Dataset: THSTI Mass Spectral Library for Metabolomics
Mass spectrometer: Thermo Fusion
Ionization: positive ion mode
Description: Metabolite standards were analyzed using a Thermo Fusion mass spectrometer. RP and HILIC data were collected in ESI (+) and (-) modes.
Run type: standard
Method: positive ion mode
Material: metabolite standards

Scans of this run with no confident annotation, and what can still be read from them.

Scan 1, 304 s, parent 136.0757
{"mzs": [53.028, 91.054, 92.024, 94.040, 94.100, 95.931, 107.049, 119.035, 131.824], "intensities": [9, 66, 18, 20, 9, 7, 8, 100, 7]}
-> The ion is C8H10NO+.

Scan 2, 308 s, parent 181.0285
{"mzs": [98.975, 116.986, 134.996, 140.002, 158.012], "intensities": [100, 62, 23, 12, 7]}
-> Probably not a sample metabolite as such: calcium adduct ion, CaC6H9N2O2+. Estimated probability 0.89.

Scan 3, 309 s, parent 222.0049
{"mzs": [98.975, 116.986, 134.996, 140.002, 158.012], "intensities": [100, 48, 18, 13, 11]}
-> Probably not a sample metabolite as such: calcium adduct ion, CaC6H9NO4Na+. Estimated probability 0.94.

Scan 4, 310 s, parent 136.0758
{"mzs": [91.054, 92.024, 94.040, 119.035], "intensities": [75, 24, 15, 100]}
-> The ion is C8H10NO+.

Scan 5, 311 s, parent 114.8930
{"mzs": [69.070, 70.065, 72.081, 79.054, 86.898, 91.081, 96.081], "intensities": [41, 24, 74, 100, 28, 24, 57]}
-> Losses from the precursor: CO to 86.898.

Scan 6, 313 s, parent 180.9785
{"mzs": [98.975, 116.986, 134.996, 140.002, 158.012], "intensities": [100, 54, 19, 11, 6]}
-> Reads as inorganic or metal-containing ion. Estimated probability 0.80.

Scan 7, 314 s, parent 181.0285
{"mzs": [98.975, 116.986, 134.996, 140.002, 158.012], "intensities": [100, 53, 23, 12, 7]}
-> Probably not a sample metabolite as such: calcium adduct ion, CaC6H9N2O2+. Estimated probability 0.89.

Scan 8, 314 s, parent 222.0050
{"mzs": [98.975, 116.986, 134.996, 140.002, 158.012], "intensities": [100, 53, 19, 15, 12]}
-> Probably not a sample metabolite as such: calcium adduct ion, CaC6H9NO4Na+. Estimated probability 0.94.

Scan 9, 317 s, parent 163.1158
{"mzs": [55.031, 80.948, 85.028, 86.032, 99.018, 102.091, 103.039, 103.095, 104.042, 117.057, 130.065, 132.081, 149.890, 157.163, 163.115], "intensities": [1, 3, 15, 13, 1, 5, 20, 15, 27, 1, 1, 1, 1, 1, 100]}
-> The ion is C7H16NO3+. What was isolated is the M+1 isotope of that ion.

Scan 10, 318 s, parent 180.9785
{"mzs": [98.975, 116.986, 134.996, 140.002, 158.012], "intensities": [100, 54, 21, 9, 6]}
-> Reads as inorganic or metal-containing ion. Estimated probability 0.80.

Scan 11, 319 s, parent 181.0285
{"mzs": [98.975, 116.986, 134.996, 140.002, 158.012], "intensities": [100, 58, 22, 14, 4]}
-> Probably not a sample metabolite as such: calcium adduct ion, CaC6H9N2O2+. Estimated probability 0.89.

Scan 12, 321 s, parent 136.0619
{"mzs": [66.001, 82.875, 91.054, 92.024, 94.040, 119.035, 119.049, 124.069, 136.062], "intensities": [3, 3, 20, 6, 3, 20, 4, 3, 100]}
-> The ion is C5H6N5+.

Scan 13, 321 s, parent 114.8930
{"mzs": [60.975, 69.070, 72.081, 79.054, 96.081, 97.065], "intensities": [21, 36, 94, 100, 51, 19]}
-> Unassigned.

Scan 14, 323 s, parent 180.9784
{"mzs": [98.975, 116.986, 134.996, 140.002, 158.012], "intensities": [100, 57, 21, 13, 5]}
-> Reads as inorganic or metal-containing ion. Estimated probability 0.80.

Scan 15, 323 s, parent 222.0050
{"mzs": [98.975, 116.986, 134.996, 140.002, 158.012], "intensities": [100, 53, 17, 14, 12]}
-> Probably not a sample metabolite as such: calcium adduct ion, CaC6H9NO4Na+. Estimated probability 0.94.

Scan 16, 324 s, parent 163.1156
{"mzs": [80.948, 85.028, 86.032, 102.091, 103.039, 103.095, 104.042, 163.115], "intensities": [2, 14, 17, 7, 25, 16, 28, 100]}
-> Tentative composition C7H16NO3+. What was isolated is the M+1 isotope of that ion.

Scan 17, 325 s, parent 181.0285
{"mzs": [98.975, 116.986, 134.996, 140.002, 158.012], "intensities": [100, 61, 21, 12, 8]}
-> Probably not a sample metabolite as such: calcium adduct ion, CaC6H9N2O2+. Estimated probability 0.89.

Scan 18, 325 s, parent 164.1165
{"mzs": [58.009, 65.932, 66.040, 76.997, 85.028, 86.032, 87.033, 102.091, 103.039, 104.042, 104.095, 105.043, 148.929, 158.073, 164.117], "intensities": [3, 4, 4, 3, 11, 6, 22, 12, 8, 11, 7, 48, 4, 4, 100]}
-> Losses from the precursor: C3H9N to 105.043, C2H4O2 to 104.095. By mass alone: 102.091 C5H12NO+.

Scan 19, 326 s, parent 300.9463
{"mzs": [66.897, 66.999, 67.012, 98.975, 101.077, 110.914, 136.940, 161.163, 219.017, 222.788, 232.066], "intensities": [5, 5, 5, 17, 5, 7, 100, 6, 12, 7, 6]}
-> Reads as inorganic or metal-containing ion. Estimated probability 0.80.

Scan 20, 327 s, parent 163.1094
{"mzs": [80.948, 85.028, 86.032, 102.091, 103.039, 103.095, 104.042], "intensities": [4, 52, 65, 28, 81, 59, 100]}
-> By mass alone: 103.039 C4H7O3+, 102.091 C5H12NO+.

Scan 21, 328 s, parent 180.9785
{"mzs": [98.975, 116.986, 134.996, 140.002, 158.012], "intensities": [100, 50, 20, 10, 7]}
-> Reads as inorganic or metal-containing ion. Estimated probability 0.80.

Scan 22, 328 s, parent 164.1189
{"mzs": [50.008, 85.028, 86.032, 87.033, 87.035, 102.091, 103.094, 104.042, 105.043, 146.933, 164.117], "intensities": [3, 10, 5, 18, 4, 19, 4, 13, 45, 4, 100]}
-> Not annotated.

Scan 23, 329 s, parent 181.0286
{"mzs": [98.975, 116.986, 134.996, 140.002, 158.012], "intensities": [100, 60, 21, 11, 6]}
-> Probably not a sample metabolite as such: calcium adduct ion, CaC6H9N2O2+. Estimated probability 0.89.

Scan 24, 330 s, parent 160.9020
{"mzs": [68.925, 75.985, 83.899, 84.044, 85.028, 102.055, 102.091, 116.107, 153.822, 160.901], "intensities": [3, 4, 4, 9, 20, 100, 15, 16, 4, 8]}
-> Unassigned.

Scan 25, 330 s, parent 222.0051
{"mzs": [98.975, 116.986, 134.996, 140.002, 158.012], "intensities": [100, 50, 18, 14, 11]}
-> Probably not a sample metabolite as such: calcium adduct ion, CaC6H9NO4Na+. Estimated probability 0.94.
